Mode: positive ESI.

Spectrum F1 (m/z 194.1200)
58.066,19 "C3H8N+ loss of C8H8O2"
107.049,2
135.044,64 "C8H7O2+ loss of C3H9N"
188.924,2
194.118,100 "C11H16NO2+ (precursor)"
What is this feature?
Likely formula C11H15NO2 ([M+H]+, ion C11H16NO2+). It comes off at 34 s.
Ranked candidates for C11H15NO2 [M+H]+: Butyl 4-aminobenzoate, CCCCOC(=O)c1ccc(N)cc1: 30%; pentyl pyridine-4-carboxylate, CCCCCOC(=O)c1ccncc1: 7%; something else: 63%

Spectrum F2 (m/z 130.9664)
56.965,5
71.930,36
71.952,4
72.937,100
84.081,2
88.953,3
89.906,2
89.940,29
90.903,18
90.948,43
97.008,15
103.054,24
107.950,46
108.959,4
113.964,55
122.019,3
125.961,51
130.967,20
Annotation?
Reads as inorganic or metal-containing ion. It comes off at 35 s.

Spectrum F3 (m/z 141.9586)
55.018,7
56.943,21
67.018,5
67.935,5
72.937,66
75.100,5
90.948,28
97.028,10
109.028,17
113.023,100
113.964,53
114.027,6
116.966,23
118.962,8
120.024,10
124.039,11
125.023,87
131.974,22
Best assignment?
Probably not a sample metabolite as such: iron adduct ion, FeC3H4NO2+. It comes off at 38 s.

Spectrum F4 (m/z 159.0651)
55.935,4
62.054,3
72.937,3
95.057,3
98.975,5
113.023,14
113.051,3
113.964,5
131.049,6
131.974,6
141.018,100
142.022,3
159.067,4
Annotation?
Neutral losses: C2H6O to 113.023. Fragments with one fitting formula: 113.023 C5H5O3+. It comes off at 40 s.

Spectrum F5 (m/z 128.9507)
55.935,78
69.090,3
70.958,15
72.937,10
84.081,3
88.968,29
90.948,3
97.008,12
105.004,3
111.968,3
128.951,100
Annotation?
Reads as inorganic or metal-containing ion. It comes off at 43 s.

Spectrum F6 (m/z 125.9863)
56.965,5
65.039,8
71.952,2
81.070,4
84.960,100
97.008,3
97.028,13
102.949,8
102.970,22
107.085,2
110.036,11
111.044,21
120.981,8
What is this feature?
Reads as inorganic or metal-containing ion. This scan alone may not settle the call. It comes off at 56 s.

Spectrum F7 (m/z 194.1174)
58.066,19 "C3H8N+ loss of C8H8O2"
107.049,2
135.044,64 "C8H7O2+ loss of C3H9N"
194.118,100 "C11H16NO2+ (precursor)"
Annotation?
Tentatively (4-carboxyphenyl)methyl-trimethylazanium, C[N+](C)(C)Cc1ccc(C(=O)O)cc1 (C11H16NO2, [M]+). It comes off at 64 s.
Ranked candidates for C11H16NO2 [M]+: (4-carboxyphenyl)methyl-trimethylazanium, C[N+](C)(C)Cc1ccc(C(=O)O)cc1: 58%; (3-carboxyphenyl)methyl-trimethylazanium, C[N+](C)(C)Cc1cccc(C(=O)O)c1: 6%; something else: 36%

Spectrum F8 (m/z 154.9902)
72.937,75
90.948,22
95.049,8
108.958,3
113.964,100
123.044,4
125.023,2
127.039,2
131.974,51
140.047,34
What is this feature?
Reads as inorganic or metal-containing ion. It comes off at 71 s.

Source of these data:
Sample origin: Mus musculus
MS platform: Q Exactive
Material: feces
Method: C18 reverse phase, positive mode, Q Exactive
Social defeat: SD
Time: day -1
Treatment: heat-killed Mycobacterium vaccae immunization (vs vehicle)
Setting: chronic disruption of rhythms
Latitude and longitude as deposited: 40.10 N, 107.25 W
Strain: C57BL/6N
Study: ONR Primary - Stool
